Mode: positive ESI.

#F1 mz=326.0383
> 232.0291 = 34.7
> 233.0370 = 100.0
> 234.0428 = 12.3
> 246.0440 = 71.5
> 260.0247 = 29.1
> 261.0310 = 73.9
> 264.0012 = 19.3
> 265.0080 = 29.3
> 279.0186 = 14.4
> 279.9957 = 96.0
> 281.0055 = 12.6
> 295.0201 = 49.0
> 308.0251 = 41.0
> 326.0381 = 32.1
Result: Likely Urothion, CSc1c(C(O)CO)sc2nc3nc(N)[nH]c(=O)c3nc12 (C11H11N5O3S2, [M+H]+). (p = 0.78). It comes off at 90 s.
Peak assignments: 232.0291 = C9H6N5OS+ loss of C2H6O2S; 246.0440 = C10H8N5OS+ loss of CH4O2S; 264.0012 = C9H6N5OS2+ loss of C2H6O2; 279.9957 = C9H6N5O2S2+ loss of C2H6O; 308.0251 = C11H10N5O2S2+ loss of H2O; 326.0381 = precursor
Structure candidates for C11H11N5O3S2 [M+H]+, most likely first: Urothion, CSc1c(C(O)CO)sc2nc3nc(N)[nH]c(=O)c3nc12, p=78%; not listed, p=22%

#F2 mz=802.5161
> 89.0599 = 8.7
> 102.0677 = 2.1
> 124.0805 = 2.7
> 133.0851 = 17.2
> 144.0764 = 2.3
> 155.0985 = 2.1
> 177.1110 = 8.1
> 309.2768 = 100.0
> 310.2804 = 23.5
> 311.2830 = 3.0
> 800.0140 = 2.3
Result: Likely the lipid SHexCer 34:1;O2 (C40H77NO11S, [M+Na]+). This ion alone may not settle the call. (p = 0.82). It comes off at 486 s.

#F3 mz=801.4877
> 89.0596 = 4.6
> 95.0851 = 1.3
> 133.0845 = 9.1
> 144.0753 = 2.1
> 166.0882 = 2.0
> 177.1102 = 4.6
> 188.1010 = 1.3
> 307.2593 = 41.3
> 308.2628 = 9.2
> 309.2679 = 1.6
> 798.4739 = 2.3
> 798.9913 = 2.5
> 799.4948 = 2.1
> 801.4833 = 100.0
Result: Tentative composition C40H74NaO12S+. This ion alone may not settle the call. (p = 0.77). It comes off at 463 s.
Peak assignments: 89.0596 = C4H9O2+; 133.0845 = C6H13O3+; 307.2593 = C18H36NaO2+; 801.4833 = precursor

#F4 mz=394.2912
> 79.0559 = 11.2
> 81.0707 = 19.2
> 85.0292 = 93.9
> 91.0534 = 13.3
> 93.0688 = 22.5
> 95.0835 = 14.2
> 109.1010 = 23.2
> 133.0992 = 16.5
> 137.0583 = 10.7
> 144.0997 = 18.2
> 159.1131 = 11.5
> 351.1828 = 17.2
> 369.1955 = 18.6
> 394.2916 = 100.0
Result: Tentative composition C23H40NO4+. (p = 0.78). It comes off at 354 s.
Peak assignments: 79.0559 = C6H7+; 81.0707 = C6H9+; 85.0292 = C4H5O2+; 91.0534 = C7H7+; 93.0688 = C7H9+; 109.1010 = C8H13+; 137.0583 = C8H9O2+; 394.2916 = precursor

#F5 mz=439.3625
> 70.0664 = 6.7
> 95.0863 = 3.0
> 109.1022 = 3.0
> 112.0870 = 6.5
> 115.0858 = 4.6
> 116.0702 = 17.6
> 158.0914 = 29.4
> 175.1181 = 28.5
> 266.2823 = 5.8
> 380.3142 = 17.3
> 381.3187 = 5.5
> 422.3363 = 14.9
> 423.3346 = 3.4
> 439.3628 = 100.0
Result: Tentatively the lipid FA 18:1 amide of arginine (C24H46N4O3, [M+H]+). (p = 0.51). It comes off at 403 s.
Peak assignments: 70.0664 = C4H8N+; 95.0863 = C7H11+; 109.1022 = C8H13+; 112.0870 = C5H10N3+; 115.0858 = C5H11N2O+; 116.0702 = C5H10NO2+; 158.0914 = C6H12N3O2+; 175.1181 = C6H15N4O2+; 266.2823 = C18H36N+ loss of C6H11N3O3; 380.3142 = C23H42NO3+ loss of CH5N3; 422.3363 = C24H44N3O3+ loss of NH3; 423.3346 = C23H43N4O3+ loss of CH4; 439.3628 = precursor

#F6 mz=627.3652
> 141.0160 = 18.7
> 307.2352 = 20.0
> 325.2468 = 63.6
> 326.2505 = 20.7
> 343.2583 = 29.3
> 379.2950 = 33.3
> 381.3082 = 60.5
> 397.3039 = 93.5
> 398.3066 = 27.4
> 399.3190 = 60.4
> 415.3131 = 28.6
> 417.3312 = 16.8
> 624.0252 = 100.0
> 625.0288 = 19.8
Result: Tentative composition C32H52NO11+. What was isolated is the M+1 isotope of that ion. It comes off at 297 s.

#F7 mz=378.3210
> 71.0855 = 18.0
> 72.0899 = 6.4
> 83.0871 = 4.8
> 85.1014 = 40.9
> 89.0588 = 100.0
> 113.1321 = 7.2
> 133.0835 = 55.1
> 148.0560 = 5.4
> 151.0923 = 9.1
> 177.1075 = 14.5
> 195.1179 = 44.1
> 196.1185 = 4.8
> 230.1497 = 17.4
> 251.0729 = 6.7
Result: The ion is C20H44NO5+. This scan alone may not settle the call. (p = 0.96). It comes off at 446 s.
Peak assignments: 71.0855 = C5H11+; 83.0871 = C6H11+; 85.1014 = C6H13+; 113.1321 = C8H17+

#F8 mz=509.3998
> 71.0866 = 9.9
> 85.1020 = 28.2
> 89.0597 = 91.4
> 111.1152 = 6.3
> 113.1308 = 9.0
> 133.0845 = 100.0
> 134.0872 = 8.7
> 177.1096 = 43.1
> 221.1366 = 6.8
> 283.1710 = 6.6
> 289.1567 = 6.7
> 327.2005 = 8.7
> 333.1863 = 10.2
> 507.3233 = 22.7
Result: Tentative composition C27H57O8+. (p = 0.52). It comes off at 439 s.
Peak assignments: 71.0866 = C5H11+; 85.1020 = C6H13+; 111.1152 = C8H15+; 327.2005 = C14H31O8+ loss of C13H26
Structure candidates for C27H56O8 [M+H]+, most likely first: CCCCCCCCCCCCCOCCOCCOCCOCCOCCOCCOCCO, p=21%; CC(C)CCCCCCCCCCOCCOCCOCCOCCOCCOCCOCCO, p=4%; not listed, p=75%

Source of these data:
Sample origin: Homo sapiens
MS platform: maXis
Preparation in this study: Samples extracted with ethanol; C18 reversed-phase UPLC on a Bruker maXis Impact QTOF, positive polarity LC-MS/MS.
Clinical group: healthy late preterm infant
Method: C18 RP-UPLC maXis Impact positive mode
Material: feces
Tags: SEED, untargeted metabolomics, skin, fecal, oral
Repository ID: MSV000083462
